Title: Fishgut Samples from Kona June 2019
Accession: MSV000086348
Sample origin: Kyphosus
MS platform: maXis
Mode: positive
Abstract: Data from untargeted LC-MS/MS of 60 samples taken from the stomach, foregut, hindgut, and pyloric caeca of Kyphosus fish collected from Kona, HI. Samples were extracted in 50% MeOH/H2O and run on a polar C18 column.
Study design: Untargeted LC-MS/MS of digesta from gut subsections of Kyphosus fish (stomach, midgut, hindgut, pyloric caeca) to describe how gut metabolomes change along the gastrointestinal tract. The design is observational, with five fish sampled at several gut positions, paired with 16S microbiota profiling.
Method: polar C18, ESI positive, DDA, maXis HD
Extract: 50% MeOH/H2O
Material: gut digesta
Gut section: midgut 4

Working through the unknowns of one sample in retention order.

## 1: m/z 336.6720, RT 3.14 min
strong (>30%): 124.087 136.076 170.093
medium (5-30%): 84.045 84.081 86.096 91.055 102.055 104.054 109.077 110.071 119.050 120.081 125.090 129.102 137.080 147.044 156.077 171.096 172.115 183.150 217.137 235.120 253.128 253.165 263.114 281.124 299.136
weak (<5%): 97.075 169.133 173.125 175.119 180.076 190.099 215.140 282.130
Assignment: Small ions: 136.076 C8H10NO+, 124.087 C6H10N3+, 110.071 C5H8N3+, 109.077 C6H9N2+, 102.055 C4H8NO2+, 91.055 C7H7+, 86.096 C5H12N+, 84.081 C5H10N+, 84.045 C4H6NO+. Commonly read as 136.076 (tyrosine immonium), 110.071 (histidine immonium), 91.055 (benzyl or tropylium), though other structures fit.

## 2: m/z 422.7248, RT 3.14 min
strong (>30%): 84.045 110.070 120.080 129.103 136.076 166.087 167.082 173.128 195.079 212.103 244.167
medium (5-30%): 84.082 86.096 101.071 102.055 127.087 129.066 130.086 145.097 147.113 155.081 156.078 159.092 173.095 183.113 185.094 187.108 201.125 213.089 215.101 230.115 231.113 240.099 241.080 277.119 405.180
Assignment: Small ions: 159.092 C10H11N2+, 147.113 C6H15N2O2+, 145.097 C6H13N2O2+, 136.076 C8H10NO+, 129.103 C6H13N2O+, 129.066 C5H9N2O2+, 127.087 C6H11N2O+, 102.055 C4H8NO2+, 101.071 C4H9N2O+, 86.096 C5H12N+, 84.045 C4H6NO+. Commonly read as 159.092 (tryptophan immonium), 136.076 (tyrosine immonium), 86.096 (leucine or isoleucine immonium), though other structures fit.

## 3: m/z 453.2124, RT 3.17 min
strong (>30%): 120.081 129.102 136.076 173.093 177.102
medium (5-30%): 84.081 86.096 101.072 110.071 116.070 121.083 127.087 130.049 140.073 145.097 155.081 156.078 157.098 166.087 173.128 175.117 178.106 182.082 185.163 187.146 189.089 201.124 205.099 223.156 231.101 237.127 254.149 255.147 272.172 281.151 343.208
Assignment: Small ions: 173.128 C8H17N2O2+, 173.093 C7H13N2O3+, 166.087 C9H12NO2+, 157.098 C7H13N2O2+, 145.097 C6H13N2O2+, 136.076 C8H10NO+, 130.049 C5H8NO3+, 127.087 C6H11N2O+, 116.070 C5H10NO2+, 110.071 C5H8N3+, 86.096 C5H12N+, 84.081 C5H10N+. Commonly read as 136.076 (tyrosine immonium), 110.071 (histidine immonium), 86.096 (leucine or isoleucine immonium), though other structures fit.

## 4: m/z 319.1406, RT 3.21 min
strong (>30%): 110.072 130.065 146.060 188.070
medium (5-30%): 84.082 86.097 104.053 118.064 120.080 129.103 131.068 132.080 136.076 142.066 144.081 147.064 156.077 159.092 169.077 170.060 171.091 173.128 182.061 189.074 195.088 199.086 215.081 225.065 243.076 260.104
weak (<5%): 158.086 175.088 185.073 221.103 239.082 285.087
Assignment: Likely Asn-Trp, NC(=O)CC(N)C(=O)NC(Cc1c[nH]c2ccccc12)C(=O)O or a close isomer (C15H18N4O4, [M+H]+).
Fragment ions: 86.097: C5H12N+ | 110.072: C5H8N3+ | 129.103: C6H13N2O+ | 130.065: C9H8N+ | 132.080: C9H10N+ | 136.076: C8H10NO+ | 142.066: C10H8N+ | 144.081: C10H10N+ | 146.060: C9H8NO+ | 156.077: C6H10N3O2+ | 159.092: C10H11N2+ | 169.077: C11H9N2+ | 170.060: C11H8NO+ | 171.091: C11H11N2+ | 175.088: C10H11N2O+ | 188.070: C11H10NO2+ | 195.088: C8H11N4O2+ | 199.086: C12H11N2O+ | 215.081: C12H11N2O2+ | 221.103: C10H13N4O2+ loss of C5H6O2 | 225.065: C13H9N2O2+ loss of C2H10N2O2 | 239.082: C14H11N2O2+ loss of CH8N2O2 | 243.076: C13H11N2O3+ loss of C2H8N2O | 260.104: C13H14N3O3+ loss of C2H5NO
Chance of each structure for C15H18N4O4 [M+H]+: Asn-Trp, NC(=O)CC(N)C(=O)NC(Cc1c[nH]c2ccccc12)C(=O)O (0.73) | other (0.27)

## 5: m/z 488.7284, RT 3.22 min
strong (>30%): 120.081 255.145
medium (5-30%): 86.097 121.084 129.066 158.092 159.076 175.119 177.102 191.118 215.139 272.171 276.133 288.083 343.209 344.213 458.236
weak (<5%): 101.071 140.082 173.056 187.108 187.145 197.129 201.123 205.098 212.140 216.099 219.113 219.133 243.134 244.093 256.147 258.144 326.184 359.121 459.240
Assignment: Small ions: 159.076 C6H11N2O3+, 158.092 C6H12N3O2+, 129.066 C5H9N2O2+.

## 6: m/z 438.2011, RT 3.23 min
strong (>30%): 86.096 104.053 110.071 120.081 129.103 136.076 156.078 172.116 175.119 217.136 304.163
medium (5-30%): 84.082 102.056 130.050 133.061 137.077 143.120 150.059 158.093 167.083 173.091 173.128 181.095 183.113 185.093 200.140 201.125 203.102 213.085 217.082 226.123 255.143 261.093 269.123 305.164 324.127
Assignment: Small ions: 158.093 C6H12N3O2+, 136.076 C8H10NO+, 130.050 C5H8NO3+, 129.103 C6H13N2O+, 110.071 C5H8N3+, 86.096 C5H12N+. Commonly read as 136.076 (tyrosine immonium), 110.071 (histidine immonium), 86.096 (leucine or isoleucine immonium), though other structures fit.

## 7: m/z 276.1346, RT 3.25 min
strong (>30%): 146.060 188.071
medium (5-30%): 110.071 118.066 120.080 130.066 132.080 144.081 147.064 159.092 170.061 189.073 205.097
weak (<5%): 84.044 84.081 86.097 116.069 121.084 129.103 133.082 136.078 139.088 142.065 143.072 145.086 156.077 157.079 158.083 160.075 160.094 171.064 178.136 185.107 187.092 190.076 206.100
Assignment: Likely Alanyl-tryptophan, CC(N)C(=O)NC(Cc1c[nH]c2ccccc12)C(=O)O or a close isomer (C14H17N3O3, [M+H]+).
Fragment ions: 110.071: C5H8N3+ | 118.066: C8H8N+ | 130.066: C9H8N+ | 132.080: C9H10N+ | 144.081: C10H10N+ | 146.060: C9H8NO+ | 159.092: C10H11N2+ | 170.061: C11H8NO+ | 188.071: C11H10NO2+ loss of C3H8N2O | 205.097: C11H13N2O2+ loss of C3H5NO
Chance of each structure for C14H17N3O3 [M+H]+: Alanyl-tryptophan, CC(N)C(=O)NC(Cc1c[nH]c2ccccc12)C(=O)O (0.71) | other (0.29)

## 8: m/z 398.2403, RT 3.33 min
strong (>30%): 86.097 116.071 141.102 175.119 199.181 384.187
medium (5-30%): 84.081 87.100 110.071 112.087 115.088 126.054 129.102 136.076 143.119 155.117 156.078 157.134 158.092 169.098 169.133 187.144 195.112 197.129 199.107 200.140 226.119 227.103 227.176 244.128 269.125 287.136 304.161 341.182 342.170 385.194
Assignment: Candidate ion formulas, none certain: C18H32N5O5+ (score 0.26, explains 90%). Small ions: 169.133 C9H17N2O+, 158.092 C6H12N3O2+, 141.102 C7H13N2O+, 136.076 C8H10NO+, 129.102 C6H13N2O+, 116.071 C5H10NO2+, 112.087 C5H10N3+, 110.071 C5H8N3+, 86.097 C5H12N+, 84.081 C5H10N+. Commonly read as 136.076 (tyrosine immonium), 86.097 (leucine or isoleucine immonium), though other structures fit.

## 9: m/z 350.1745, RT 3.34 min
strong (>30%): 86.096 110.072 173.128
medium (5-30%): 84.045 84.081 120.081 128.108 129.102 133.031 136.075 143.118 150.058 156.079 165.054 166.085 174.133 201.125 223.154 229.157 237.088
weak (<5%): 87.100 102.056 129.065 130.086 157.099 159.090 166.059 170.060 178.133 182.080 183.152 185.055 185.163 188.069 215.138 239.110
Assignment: Ion C14H28N3O5S+, likely [M+H]+ of C14H27N3O5S; structure open.
Fragment ions: 84.045: C4H6NO+ | 84.081: C5H10N+ | 86.096: C5H12N+ | 102.056: C4H8NO2+ | 110.072: C5H8N3+ | 128.108: C7H14NO+ | 129.102: C6H13N2O+ | 133.031: C5H9O2S+ | 136.075: C8H10NO+ | 143.118: C7H15N2O+ | 150.058: C5H12NO2S+ | 165.054: C9H9O3+ | 166.085: C9H12NO2+ | 173.128: C8H17N2O2+ | 223.154: C10H23O5+
Chance of each structure for C14H27N3O5S [M+H]+: Ser-Leu-Met, CSCCC(NC(=O)C(CC(C)C)NC(=O)C(N)CO)C(=O)O (0.06) | Ser-Ile-Met, CCC(C)C(NC(=O)C(N)CO)C(=O)NC(CCSC)C(=O)O (0.05) | other (0.89)

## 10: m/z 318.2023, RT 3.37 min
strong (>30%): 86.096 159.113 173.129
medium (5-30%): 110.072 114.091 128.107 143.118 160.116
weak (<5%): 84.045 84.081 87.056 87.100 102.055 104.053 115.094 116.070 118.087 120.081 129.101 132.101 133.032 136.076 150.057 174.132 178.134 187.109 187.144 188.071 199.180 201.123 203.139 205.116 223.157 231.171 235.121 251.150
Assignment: Tentatively Ser-Val-Leu, CC(C)CC(NC(=O)C(NC(=O)C(N)CO)C(C)C)C(=O)O or a related isomer (C14H27N3O5, [M+H]+).
Fragment ions: 86.096: C5H12N+ | 87.056: C3H7N2O+ | 110.072: C5H8N3+ | 114.091: C6H12NO+ | 128.107: C7H14NO+ | 143.118: C7H15N2O+ | 159.113: C7H15N2O2+ | 173.129: C8H17N2O2+
Chance of each structure for C14H27N3O5 [M+H]+: Ser-Val-Ile, CCC(C)C(NC(=O)C(NC(=O)C(N)CO)C(C)C)C(=O)O (0.20) | Ser-Val-Leu, CC(C)CC(NC(=O)C(NC(=O)C(N)CO)C(C)C)C(=O)O (0.15) | Ser-Leu-Val, CC(C)CC(NC(=O)C(N)CO)C(=O)NC(C(=O)O)C(C)C (0.07) | other (0.58)

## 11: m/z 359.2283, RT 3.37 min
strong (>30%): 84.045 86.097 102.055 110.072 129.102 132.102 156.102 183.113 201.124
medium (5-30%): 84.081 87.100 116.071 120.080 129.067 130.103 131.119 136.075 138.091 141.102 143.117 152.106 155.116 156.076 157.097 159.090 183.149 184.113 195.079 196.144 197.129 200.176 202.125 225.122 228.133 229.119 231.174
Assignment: Ion C16H31N4O5+, likely [M+H]+ of C16H30N4O5; structure open.
Fragment ions: 84.045: C4H6NO+ | 84.081: C5H10N+ | 86.097: C5H12N+ | 102.055: C4H8NO2+ | 110.072: C5H8N3+ | 116.071: C5H10NO2+ | 129.067: C5H9N2O2+ | 129.102: C6H13N2O+ | 131.119: C6H15N2O+ | 132.102: C6H14NO2+ | 136.075: C8H10NO+ | 138.091: C8H12NO+ | 141.102: C7H13N2O+ | 143.117: C7H15N2O+ | 152.106: C9H14NO+ | 156.076: C6H10N3O2+ | 156.102: C8H14NO2+ | 157.097: C7H13N2O2+ | 183.113: C9H15N2O2+ | 183.149: C10H19N2O+ | 196.144: C10H18N3O+ | 197.129: C10H17N2O2+ | 200.176: C10H22N3O+ | 201.124: C9H17N2O3+ | 229.119: C10H17N2O4+

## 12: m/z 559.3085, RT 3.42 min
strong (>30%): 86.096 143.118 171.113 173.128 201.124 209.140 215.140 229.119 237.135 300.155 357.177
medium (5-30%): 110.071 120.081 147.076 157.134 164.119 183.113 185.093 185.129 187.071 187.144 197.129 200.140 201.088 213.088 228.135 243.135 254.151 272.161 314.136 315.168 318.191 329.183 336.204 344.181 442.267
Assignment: Tentative composition C24H43N6O9+. This spectrum alone may not be enough to confirm it.
Fragment ions: 86.096: C5H12N+ | 110.071: C5H8N3+ | 143.118: C7H15N2O+ | 147.076: C5H11N2O3+ | 157.134: C8H17N2O+ | 171.113: C8H15N2O2+ | 173.128: C8H17N2O2+ | 183.113: C9H15N2O2+ | 185.093: C8H13N2O3+ | 185.129: C9H17N2O2+ | 187.071: C7H11N2O4+ | 187.144: C9H19N2O2+ | 197.129: C10H17N2O2+ | 200.140: C9H18N3O2+ | 201.088: C9H9N6+ | 201.124: C9H17N2O3+ | 209.140: C10H17N4O+ | 215.140: C10H19N2O3+ | 228.135: C10H18N3O3+ | 237.135: C11H17N4O2+ | 254.151: C12H20N3O3+ | 272.161: C12H22N3O4+ | 300.155: C13H22N3O5+ | 314.136: C13H20N3O6+ | 336.204: C16H26N5O3+ | 357.177: C15H25N4O6+ | 442.267: C20H36N5O6+

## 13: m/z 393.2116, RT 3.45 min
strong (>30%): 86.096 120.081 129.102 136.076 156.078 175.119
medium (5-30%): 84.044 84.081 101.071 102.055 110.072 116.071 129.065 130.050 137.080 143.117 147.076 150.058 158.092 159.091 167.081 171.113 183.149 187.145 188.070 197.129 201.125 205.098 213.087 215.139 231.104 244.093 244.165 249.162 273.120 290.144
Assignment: Small ions: 171.113 C8H15N2O2+, 158.092 C6H12N3O2+, 136.076 C8H10NO+, 130.050 C5H8NO3+, 116.071 C5H10NO2+, 110.072 C5H8N3+, 102.055 C4H8NO2+, 101.071 C4H9N2O+, 86.096 C5H12N+, 84.081 C5H10N+, 84.044 C4H6NO+. Commonly read as 136.076 (tyrosine immonium), 110.072 (histidine immonium), 86.096 (leucine or isoleucine immonium), though other structures fit.

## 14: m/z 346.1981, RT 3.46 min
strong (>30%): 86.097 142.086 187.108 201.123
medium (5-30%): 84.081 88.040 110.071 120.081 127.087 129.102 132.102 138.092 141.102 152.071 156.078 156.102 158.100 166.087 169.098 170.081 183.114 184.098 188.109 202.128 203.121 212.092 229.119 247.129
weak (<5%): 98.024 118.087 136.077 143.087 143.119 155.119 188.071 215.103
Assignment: Tentatively Leu-Asp-Val, CC(C)CC(N)C(=O)NC(CC(=O)O)C(=O)NC(C(=O)O)C(C)C or a related isomer (C15H27N3O6, [M+H]+).
Fragment ions: 84.081: C5H10N+ | 86.097: C5H12N+ | 88.040: C3H6NO2+ | 110.071: C5H8N3+ | 118.087: C5H12NO2+ | 127.087: C6H11N2O+ | 129.102: C6H13N2O+ | 132.102: C6H14NO2+ | 138.092: C8H12NO+ | 141.102: C7H13N2O+ | 142.086: C7H12NO2+ | 152.071: C8H10NO2+ | 156.102: C8H14NO2+ | 166.087: C9H12NO2+ | 169.098: C8H13N2O2+ | 170.081: C8H12NO3+ | 183.114: C9H15N2O2+ | 187.108: C8H15N2O3+ | 201.123: C9H17N2O3+ | 212.092: C10H14NO4+ | 215.103: C9H15N2O4+ | 229.119: C10H17N2O4+ | 247.129: C10H19N2O5+ loss of C5H9NO

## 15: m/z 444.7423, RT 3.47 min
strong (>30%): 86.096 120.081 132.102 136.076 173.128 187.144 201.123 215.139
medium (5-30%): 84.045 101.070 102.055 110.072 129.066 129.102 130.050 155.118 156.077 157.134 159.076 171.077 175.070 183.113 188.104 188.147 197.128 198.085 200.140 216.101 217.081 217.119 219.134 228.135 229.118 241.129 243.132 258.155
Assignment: Small ions: 159.076 C6H11N2O3+, 157.134 C8H17N2O+, 136.076 C8H10NO+, 132.102 C6H14NO2+, 130.050 C5H8NO3+, 129.102 C6H13N2O+, 129.066 C5H9N2O2+, 102.055 C4H8NO2+, 101.070 C4H9N2O+, 86.096 C5H12N+. Commonly read as 136.076 (tyrosine immonium), 86.096 (leucine or isoleucine immonium), though other structures fit.

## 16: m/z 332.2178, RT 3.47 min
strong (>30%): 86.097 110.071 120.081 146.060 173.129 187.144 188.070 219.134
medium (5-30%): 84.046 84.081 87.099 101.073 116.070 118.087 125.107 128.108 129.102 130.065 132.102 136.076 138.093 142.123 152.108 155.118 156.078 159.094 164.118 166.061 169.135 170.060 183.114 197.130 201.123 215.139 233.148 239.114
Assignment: Tentative composition C15H30N3O5+.
Fragment ions: 84.081: C5H10N+ | 86.097: C5H12N+ | 110.071: C5H8N3+ | 116.070: C5H10NO2+ | 118.087: C5H12NO2+ | 125.107: C7H13N2+ | 128.108: C7H14NO+ | 129.102: C6H13N2O+ | 130.065: C9H8N+ | 132.102: C6H14NO2+ | 136.076: C8H10NO+ | 142.123: C8H16NO+ | 146.060: C9H8NO+ | 155.118: C8H15N2O+ | 156.078: C6H10N3O2+ | 164.118: C9H14N3+ | 166.061: C7H8N3O2+ | 170.060: C11H8NO+ | 173.129: C8H17N2O2+ | 187.144: C9H19N2O2+ | 201.123: C9H17N2O3+ | 215.139: C10H19N2O3+ | 219.134: C9H19N2O4+
Chance of each structure for C15H29N3O5 [M+H]+: Ser-Ile-Ile, CCC(C)C(NC(=O)C(NC(=O)C(N)CO)C(C)CC)C(=O)O (0.08) | Ile-Ser-Ile, CCC(C)C(N)C(=O)NC(CO)C(=O)NC(C(=O)O)C(C)CC (0.04) | Leu-Thr-Val, CC(C)CC(N)C(=O)NC(C(=O)NC(C(=O)O)C(C)C)C(C)O (0.04) | CCC(C)C(N)C(=O)NC(CCO)C(=O)NC(C(=O)O)C(C)C (in silico) (0.04) | other (0.80)
